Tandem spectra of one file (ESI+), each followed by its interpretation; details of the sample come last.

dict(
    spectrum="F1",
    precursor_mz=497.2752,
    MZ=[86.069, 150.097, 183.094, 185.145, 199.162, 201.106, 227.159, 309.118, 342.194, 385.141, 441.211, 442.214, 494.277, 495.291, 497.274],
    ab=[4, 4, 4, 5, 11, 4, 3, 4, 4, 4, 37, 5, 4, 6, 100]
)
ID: Ion formula probably C27H37N4O5+. This scan alone may not settle the call. tR 348 s.

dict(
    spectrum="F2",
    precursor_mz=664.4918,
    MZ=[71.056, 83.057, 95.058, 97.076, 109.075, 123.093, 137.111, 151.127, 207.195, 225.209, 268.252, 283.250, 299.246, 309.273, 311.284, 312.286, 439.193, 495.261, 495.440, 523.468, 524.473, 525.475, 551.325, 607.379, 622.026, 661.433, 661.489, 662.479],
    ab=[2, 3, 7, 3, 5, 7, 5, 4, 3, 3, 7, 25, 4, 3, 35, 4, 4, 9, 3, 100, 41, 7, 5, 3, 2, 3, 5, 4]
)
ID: Ion formula C35H71NO8P+; adduct and structure open. tR 386 s.

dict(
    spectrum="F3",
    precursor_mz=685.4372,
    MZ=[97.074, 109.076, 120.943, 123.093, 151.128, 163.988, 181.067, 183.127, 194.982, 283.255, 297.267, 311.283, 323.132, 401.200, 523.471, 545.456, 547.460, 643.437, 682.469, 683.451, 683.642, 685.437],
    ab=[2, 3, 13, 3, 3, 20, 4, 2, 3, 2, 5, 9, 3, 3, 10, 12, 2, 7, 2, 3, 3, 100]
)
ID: Ion formula probably C42H63NaO4P+. This scan alone may not settle the call. tR 396 s.

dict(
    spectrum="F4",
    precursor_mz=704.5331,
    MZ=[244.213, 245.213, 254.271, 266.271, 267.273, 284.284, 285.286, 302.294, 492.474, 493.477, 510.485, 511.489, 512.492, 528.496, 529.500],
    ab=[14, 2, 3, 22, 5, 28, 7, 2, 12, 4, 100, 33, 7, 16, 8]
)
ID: Ion formula probably C38H74NO10+. This ion alone may not settle the call. tR 398 s.

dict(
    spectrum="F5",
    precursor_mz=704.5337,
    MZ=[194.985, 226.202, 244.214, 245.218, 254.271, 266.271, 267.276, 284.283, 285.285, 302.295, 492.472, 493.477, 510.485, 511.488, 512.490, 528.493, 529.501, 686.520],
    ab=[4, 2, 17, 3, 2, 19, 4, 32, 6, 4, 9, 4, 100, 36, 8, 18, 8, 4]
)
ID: Ion formula probably C38H74NO10+. This ion alone may not settle the call. tR 400 s.

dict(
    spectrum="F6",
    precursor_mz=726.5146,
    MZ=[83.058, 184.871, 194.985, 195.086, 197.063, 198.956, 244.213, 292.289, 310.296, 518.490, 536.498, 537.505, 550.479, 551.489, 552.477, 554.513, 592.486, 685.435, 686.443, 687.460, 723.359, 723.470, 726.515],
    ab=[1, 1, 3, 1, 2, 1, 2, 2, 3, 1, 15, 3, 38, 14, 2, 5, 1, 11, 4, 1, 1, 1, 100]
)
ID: Likely formula C38H73NO10 ([M+Na]+, ion C38H73NNaO10+). This scan alone may not settle the call. Confidence 0.77. tR 400 s.
Fragment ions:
- m/z 726.515 C38H73NNaO10+ (precursor)
- m/z 554.513 C34H68NO4+
- m/z 552.477 C37H62NO2+
- m/z 550.479 C32H65NNaO4+
Possible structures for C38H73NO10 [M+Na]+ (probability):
- Alpha-Galactouronosylceramide II, CCCCCCCCCCCCCCCC(O)C(COC1OC(C(=O)O)C(O)C(O)C1O)NC(=O)C(O)CCCCCCCCCCCC: 24%
- CCCCCCCCCCCCCCC(O)C(O)C(COC1OC(C(=O)O)C(O)C(O)C1O)NC(=O)CCCCCCCCCCCCC (in silico): 5%
- none of these: 71%

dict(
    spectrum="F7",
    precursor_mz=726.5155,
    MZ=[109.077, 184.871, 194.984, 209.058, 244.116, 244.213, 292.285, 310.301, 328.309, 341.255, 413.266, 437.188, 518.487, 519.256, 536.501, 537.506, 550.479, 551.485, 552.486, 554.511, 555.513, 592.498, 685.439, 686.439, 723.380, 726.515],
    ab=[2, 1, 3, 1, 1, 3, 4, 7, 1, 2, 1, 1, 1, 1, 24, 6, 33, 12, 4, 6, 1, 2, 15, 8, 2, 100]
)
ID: Ion formula probably C38H73NNaO10+. This scan alone may not settle the call. tR 402 s.

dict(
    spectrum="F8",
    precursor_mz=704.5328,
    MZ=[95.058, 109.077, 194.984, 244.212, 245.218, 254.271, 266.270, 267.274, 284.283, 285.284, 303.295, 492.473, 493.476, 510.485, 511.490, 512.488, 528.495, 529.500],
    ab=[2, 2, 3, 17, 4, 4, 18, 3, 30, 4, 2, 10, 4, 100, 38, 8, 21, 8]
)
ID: Ion formula probably C38H74NO10+. This ion alone may not settle the call. tR 402 s.

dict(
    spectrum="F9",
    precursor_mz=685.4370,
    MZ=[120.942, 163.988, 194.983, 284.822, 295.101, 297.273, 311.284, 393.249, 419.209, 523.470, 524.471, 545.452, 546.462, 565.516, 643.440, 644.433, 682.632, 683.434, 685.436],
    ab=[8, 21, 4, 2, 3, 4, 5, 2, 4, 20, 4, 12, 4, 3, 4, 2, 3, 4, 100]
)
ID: Ion formula probably C42H63NaO4P+. This scan alone may not settle the call. tR 404 s.

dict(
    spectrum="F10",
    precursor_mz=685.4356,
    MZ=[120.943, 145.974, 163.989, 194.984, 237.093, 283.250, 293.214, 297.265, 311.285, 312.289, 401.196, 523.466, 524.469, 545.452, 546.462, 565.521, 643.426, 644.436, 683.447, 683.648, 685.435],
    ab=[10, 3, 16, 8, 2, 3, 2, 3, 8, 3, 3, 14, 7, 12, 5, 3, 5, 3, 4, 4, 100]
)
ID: Ion formula probably C42H63NaO4P+. This ion alone may not settle the call. tR 406 s.

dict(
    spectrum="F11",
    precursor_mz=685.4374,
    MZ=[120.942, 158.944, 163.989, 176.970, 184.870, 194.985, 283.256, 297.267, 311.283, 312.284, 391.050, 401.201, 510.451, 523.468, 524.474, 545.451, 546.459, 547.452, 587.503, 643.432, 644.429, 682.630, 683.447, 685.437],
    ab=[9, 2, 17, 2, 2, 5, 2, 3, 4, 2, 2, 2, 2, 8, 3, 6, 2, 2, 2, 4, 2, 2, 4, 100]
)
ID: Ion formula probably C42H63NaO4P+. This ion alone may not settle the call. tR 407 s.

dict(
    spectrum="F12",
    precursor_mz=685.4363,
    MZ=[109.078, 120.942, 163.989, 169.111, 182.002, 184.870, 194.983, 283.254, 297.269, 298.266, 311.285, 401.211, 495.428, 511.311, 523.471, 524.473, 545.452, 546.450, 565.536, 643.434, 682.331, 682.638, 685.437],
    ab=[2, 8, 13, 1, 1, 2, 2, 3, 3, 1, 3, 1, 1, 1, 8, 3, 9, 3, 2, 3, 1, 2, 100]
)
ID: Ion formula probably C42H63NaO4P+. This ion alone may not settle the call. tR 408 s.

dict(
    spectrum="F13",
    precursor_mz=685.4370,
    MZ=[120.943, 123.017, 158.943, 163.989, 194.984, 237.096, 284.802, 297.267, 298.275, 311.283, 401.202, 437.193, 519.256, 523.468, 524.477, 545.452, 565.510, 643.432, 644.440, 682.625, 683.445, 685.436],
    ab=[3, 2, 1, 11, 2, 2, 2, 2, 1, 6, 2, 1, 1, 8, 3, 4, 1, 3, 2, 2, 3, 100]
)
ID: Ion formula C42H63NaO4P+; adduct and structure open. This ion alone may not settle the call. tR 410 s.

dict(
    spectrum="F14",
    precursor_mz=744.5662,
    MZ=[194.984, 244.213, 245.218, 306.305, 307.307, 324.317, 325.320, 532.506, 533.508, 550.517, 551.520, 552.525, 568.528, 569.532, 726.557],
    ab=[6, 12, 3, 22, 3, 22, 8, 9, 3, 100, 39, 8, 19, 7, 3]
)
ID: Ion formula probably C41H78NO10+. This spectrum alone may not be enough to confirm it. Confidence 0.51. tR 413 s.
Fragment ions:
- m/z 568.528 C35H70NO4+
- m/z 550.517 C35H68NO3+
Possible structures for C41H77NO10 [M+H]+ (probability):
- CCCCCCCCCCCCC(O)C(=O)NC(COC1OC(C(=O)O)C(O)C(O)C1O)C(O)CCCCCCCCCC1CC1CCCCCC: 19%
- none of these: 81%

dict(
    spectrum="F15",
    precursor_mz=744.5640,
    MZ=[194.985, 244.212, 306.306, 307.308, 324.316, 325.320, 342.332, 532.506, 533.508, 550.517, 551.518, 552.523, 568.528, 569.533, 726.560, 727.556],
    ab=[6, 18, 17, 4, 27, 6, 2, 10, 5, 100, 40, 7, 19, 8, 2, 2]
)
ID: Ion formula probably C41H78NO10+. This spectrum alone may not be enough to confirm it. tR 417 s.

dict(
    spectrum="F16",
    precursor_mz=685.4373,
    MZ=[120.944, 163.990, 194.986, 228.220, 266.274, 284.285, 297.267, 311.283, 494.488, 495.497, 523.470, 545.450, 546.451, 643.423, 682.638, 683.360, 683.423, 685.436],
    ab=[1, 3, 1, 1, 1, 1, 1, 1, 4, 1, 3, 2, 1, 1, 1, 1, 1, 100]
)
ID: Ion formula C42H63NaO4P+; adduct and structure open. This ion alone may not settle the call. tR 418 s.

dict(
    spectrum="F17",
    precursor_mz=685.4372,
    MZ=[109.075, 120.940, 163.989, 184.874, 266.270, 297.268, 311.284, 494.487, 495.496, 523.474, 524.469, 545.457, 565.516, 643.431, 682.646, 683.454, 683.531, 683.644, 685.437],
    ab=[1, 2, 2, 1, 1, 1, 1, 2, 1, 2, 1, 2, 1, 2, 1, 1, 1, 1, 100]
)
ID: Ion formula C42H63NaO4P+; adduct and structure open. This ion alone may not settle the call. tR 420 s.

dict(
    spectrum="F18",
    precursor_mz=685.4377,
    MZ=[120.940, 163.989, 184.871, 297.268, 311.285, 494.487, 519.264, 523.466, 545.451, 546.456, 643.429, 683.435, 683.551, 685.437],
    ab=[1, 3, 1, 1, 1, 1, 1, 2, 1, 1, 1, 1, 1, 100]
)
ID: Ion formula C42H63NaO4P+; adduct and structure open. This ion alone may not settle the call. tR 421 s.

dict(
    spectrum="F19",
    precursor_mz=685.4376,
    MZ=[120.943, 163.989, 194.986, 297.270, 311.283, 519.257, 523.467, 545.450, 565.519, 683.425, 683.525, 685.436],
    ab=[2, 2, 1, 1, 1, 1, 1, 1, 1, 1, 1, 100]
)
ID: Ion formula probably C37H67O7P2+. This scan alone may not settle the call. tR 423 s.

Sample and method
Study organism: Skin microbe isolates
Instrument: impact HD
This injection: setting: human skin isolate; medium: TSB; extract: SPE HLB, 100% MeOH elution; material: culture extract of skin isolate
Data set: Human Skin Microbiome Isolates
Keywords: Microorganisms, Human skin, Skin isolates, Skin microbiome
